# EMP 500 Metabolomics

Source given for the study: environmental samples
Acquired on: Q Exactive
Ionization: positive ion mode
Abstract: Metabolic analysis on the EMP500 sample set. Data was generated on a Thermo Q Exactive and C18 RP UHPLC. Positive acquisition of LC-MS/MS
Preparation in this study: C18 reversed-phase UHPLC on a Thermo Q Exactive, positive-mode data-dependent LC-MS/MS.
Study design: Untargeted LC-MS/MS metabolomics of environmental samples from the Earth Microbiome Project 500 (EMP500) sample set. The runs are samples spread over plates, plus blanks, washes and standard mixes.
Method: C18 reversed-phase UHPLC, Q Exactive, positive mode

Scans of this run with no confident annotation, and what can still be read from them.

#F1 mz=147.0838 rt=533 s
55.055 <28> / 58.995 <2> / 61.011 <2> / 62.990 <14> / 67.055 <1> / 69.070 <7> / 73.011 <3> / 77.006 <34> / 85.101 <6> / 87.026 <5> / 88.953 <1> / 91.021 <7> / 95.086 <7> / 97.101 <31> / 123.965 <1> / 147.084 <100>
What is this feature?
Likely formula C7H14OS ([M+H]+, ion C7H15OS+). Confidence 0.85.
Assigned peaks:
  m/z 147.084 C7H15OS+ (precursor)
  m/z 97.101 C7H13+ loss of H2OS
  m/z 95.086 C7H11+ loss of H4OS
  m/z 91.021 C3H7OS+ loss of C4H8
  m/z 87.026 C4H7S+ loss of C3H8O
  m/z 85.101 C6H13+ loss of CH2OS
  m/z 77.006 C2H5OS+ loss of C5H10
  m/z 73.011 C3H5S+ loss of C4H10O
  m/z 69.070 C5H9+ loss of C2H6OS
  m/z 67.055 C5H7+ loss of C2H8OS
  m/z 62.990 CH3OS+ loss of C6H12
  m/z 61.011 C2H5S+ loss of C5H10O
  m/z 58.995 C2H3S+ loss of C5H12O
  m/z 55.055 C4H7+ loss of C3H8OS

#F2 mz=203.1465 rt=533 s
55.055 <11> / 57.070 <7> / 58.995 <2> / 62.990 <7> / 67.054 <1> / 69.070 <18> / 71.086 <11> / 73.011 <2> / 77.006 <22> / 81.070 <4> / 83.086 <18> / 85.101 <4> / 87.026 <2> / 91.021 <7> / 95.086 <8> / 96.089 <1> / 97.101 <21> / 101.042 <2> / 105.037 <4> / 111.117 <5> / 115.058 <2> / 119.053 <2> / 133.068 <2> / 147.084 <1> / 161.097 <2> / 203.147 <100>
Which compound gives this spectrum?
Likely formula C11H22OS ([M+H]+, ion C11H23OS+). Confidence 0.76.
Assigned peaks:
  m/z 203.147 C11H23OS+ (precursor)
  m/z 147.084 C7H15OS+ loss of C4H8
  m/z 133.068 C6H13OS+ loss of C5H10
  m/z 119.053 C5H11OS+ loss of C6H12
  m/z 115.058 C6H11S+ loss of C5H12O
  m/z 111.117 C8H15+ loss of C3H8OS
  m/z 105.037 C4H9OS+ loss of C7H14
  m/z 101.042 C5H9S+
  m/z 97.101 C7H13+
  m/z 95.086 C7H11+
  m/z 91.021 C3H7OS+
  m/z 87.026 C4H7S+
  m/z 85.101 C6H13+
  m/z 83.086 C6H11+
  m/z 81.070 C6H9+
  m/z 77.006 C2H5OS+
  m/z 73.011 C3H5S+
  m/z 71.086 C5H11+
  m/z 69.070 C5H9+
  m/z 67.054 C5H7+
  m/z 62.990 CH3OS+
  m/z 58.995 C2H3S+
  m/z 57.070 C4H9+
  m/z 55.055 C4H7+

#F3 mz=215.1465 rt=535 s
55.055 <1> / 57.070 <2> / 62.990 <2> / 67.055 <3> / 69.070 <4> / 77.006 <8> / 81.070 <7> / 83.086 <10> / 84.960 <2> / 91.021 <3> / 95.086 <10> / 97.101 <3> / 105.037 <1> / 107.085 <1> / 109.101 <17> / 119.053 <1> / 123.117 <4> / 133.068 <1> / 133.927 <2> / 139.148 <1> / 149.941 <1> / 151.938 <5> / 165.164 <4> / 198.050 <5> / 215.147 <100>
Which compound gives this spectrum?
Tentative composition C12H23OS+. Confidence 0.65.
Assigned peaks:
  m/z 215.147 C12H23OS+ (precursor)
  m/z 165.164 C12H21+ loss of H2OS
  m/z 139.148 C10H19+ loss of C2H4OS
  m/z 133.068 C6H13OS+ loss of C6H10
  m/z 123.117 C9H15+ loss of C3H8OS
  m/z 119.053 C5H11OS+ loss of C7H12
  m/z 109.101 C8H13+
  m/z 107.085 C8H11+
  m/z 105.037 C4H9OS+
  m/z 97.101 C7H13+
  m/z 95.086 C7H11+
  m/z 91.021 C3H7OS+
  m/z 83.086 C6H11+
  m/z 81.070 C6H9+
  m/z 77.006 C2H5OS+
  m/z 69.070 C5H9+
  m/z 67.055 C5H7+
  m/z 62.990 CH3OS+
  m/z 57.070 C4H9+
  m/z 55.055 C4H7+

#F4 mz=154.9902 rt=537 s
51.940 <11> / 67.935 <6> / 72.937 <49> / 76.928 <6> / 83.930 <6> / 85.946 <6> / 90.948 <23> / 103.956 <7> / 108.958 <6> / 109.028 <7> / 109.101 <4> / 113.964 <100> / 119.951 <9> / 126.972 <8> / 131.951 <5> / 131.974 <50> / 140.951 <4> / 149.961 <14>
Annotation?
Likely inorganic or metal-containing ion. Confidence 0.80.

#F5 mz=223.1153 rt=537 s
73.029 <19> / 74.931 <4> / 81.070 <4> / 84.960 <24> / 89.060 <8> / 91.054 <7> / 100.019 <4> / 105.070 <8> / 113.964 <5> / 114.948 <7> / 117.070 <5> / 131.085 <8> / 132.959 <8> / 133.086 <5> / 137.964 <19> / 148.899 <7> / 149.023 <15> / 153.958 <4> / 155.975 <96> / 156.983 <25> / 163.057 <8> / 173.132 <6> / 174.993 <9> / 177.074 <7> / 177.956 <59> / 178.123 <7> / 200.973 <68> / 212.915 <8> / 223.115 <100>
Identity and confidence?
Tentative composition C13H19OS+. This spectrum alone may not be enough to confirm it. Much of the strong signal is not assigned to this ion.

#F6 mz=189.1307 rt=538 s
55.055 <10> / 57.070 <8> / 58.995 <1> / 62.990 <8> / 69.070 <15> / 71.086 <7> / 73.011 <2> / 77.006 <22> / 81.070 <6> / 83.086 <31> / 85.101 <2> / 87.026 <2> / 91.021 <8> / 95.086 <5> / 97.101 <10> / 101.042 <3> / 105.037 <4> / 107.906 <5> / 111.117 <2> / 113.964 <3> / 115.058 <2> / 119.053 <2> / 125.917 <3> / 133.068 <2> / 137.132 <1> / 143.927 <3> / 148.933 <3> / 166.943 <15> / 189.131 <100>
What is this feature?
Likely formula C10H20OS ([M+H]+, ion C10H21OS+). Confidence 0.73.
Assigned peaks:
  m/z 189.131 C10H21OS+ (precursor)
  m/z 137.132 C10H17+ loss of H4OS
  m/z 133.068 C6H13OS+ loss of C4H8
  m/z 119.053 C5H11OS+ loss of C5H10
  m/z 115.058 C6H11S+ loss of C4H10O
  m/z 111.117 C8H15+ loss of C2H6OS
  m/z 105.037 C4H9OS+ loss of C6H12
  m/z 101.042 C5H9S+ loss of C5H12O
  m/z 97.101 C7H13+ loss of C3H8OS
  m/z 95.086 C7H11+ loss of C3H10OS
  m/z 91.021 C3H7OS+ loss of C7H14
  m/z 87.026 C4H7S+
  m/z 85.101 C6H13+
  m/z 83.086 C6H11+
  m/z 81.070 C6H9+
  m/z 77.006 C2H5OS+
  m/z 73.011 C3H5S+
  m/z 71.086 C5H11+
  m/z 69.070 C5H9+
  m/z 62.990 CH3OS+
  m/z 58.995 C2H3S+
  m/z 57.070 C4H9+
  m/z 55.055 C4H7+

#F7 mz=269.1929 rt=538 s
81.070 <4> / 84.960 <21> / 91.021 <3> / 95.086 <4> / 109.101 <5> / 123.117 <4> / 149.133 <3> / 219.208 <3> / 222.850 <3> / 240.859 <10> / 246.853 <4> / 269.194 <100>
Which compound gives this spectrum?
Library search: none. No confident formula. Low-mass fragments fit 149.133 C11H17+, 123.117 C9H15+, 109.101 C8H13+, 95.086 C7H11+, 81.070 C6H9+.

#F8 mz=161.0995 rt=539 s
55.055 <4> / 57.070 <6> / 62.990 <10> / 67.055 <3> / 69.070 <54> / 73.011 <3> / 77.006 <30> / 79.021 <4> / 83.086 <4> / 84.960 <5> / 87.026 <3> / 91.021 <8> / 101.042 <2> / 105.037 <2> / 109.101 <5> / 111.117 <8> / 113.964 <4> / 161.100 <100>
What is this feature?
Likely formula C8H16OS ([M+H]+, ion C8H17OS+). Confidence 0.85.
Assigned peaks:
  m/z 161.100 C8H17OS+ (precursor)
  m/z 111.117 C8H15+ loss of H2OS
  m/z 109.101 C8H13+ loss of H4OS
  m/z 105.037 C4H9OS+ loss of C4H8
  m/z 101.042 C5H9S+ loss of C3H8O
  m/z 91.021 C3H7OS+ loss of C5H10
  m/z 87.026 C4H7S+ loss of C4H10O
  m/z 83.086 C6H11+ loss of C2H6OS
  m/z 79.021 C2H7OS+ loss of C6H10
  m/z 77.006 C2H5OS+ loss of C6H12
  m/z 73.011 C3H5S+ loss of C5H12O
  m/z 69.070 C5H9+ loss of C3H8OS
  m/z 67.055 C5H7+ loss of C3H10OS
  m/z 62.990 CH3OS+ loss of C7H14
  m/z 57.070 C4H9+
  m/z 55.055 C4H7+
Possible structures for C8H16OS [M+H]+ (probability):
  1-sulfinyloctane, CCCCCCCC=S=O, p=22%
  3-butyl-1-oxido-2,3,4,5-tetrahydrothiophen-1-ium, CCCCC1CC[S+]([O-])C1, p=4%
  2,4,6-trimethylthiane 1-oxide, CC1CC(C)S(=O)C(C)C1, p=4%
  other, p=70%

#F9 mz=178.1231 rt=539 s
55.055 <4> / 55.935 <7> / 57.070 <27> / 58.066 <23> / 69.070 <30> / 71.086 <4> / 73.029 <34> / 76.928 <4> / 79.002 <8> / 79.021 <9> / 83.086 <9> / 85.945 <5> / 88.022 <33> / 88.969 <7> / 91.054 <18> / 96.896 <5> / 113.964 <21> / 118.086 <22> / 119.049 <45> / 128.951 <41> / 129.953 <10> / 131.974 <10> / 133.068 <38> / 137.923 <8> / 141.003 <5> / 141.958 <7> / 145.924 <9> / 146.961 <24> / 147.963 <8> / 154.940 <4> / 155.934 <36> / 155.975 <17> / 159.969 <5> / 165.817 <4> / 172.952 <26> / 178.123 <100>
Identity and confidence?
Likely formula C11H15NO ([M+H]+, ion C11H16NO+). Much of the strong signal is not assigned to this ion.

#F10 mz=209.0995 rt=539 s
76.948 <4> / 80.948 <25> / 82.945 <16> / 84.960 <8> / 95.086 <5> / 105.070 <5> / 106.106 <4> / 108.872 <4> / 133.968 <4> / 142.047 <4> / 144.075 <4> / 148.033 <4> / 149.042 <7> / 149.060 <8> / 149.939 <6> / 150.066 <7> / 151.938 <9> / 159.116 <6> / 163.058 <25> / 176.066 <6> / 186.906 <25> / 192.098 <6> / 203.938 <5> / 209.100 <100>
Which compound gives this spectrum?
Tentative composition C12H17OS+. This spectrum alone may not be enough to confirm it.

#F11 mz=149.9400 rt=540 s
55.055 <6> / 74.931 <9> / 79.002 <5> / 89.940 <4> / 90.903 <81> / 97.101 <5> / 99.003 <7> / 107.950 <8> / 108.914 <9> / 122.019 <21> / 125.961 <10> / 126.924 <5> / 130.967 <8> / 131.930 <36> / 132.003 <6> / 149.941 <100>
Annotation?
Likely inorganic or metal-containing ion. Confidence 0.80.

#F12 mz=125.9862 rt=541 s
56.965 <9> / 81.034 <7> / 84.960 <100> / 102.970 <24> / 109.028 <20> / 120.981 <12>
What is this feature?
Reads as calcium adduct ion (CaC3H4NO2+). Confidence 0.65.

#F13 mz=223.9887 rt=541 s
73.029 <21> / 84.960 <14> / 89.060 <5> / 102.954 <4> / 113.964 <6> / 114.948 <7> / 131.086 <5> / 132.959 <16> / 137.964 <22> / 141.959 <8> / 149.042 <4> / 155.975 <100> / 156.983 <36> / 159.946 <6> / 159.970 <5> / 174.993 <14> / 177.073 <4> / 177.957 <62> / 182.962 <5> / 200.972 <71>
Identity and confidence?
Likely inorganic or metal-containing ion. Confidence 0.80.

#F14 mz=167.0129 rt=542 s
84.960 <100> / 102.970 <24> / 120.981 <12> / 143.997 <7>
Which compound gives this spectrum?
Likely inorganic or metal-containing ion. Confidence 0.80.

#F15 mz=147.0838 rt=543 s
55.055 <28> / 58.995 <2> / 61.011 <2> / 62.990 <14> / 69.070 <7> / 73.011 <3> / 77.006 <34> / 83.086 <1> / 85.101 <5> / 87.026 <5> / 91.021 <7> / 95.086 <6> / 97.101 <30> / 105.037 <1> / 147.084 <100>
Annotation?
Likely formula C7H14OS ([M+H]+, ion C7H15OS+). Confidence 0.85.
Assigned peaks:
  m/z 147.084 C7H15OS+ (precursor)
  m/z 105.037 C4H9OS+ loss of C3H6
  m/z 97.101 C7H13+ loss of H2OS
  m/z 95.086 C7H11+ loss of H4OS
  m/z 91.021 C3H7OS+ loss of C4H8
  m/z 87.026 C4H7S+ loss of C3H8O
  m/z 85.101 C6H13+ loss of CH2OS
  m/z 83.086 C6H11+ loss of CH4OS
  m/z 77.006 C2H5OS+ loss of C5H10
  m/z 73.011 C3H5S+ loss of C4H10O
  m/z 69.070 C5H9+ loss of C2H6OS
  m/z 62.990 CH3OS+ loss of C6H12
  m/z 61.011 C2H5S+ loss of C5H10O
  m/z 58.995 C2H3S+ loss of C5H12O
  m/z 55.055 C4H7+ loss of C3H8OS

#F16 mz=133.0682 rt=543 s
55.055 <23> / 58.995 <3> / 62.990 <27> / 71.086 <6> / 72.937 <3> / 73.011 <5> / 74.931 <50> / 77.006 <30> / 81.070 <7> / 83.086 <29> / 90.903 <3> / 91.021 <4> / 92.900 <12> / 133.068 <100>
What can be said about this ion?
Tentative composition C6H13OS+. Confidence 0.70.
Assigned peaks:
  m/z 133.068 C6H13OS+ (precursor)
  m/z 91.021 C3H7OS+ loss of C3H6
  m/z 83.086 C6H11+ loss of H2OS
  m/z 81.070 C6H9+ loss of H4OS
  m/z 77.006 C2H5OS+ loss of C4H8
  m/z 73.011 C3H5S+ loss of C3H8O
  m/z 71.086 C5H11+ loss of CH2OS
  m/z 62.990 CH3OS+ loss of C5H10
  m/z 58.995 C2H3S+ loss of C4H10O
  m/z 55.055 C4H7+ loss of C2H6OS
Possible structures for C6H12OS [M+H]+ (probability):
  1-sulfinylhexane, CCCCCC=S=O, p=17%
  3-methyl-1-sulfinylpentane, CCC(C)CC=S=O, p=4%
  other, p=79%
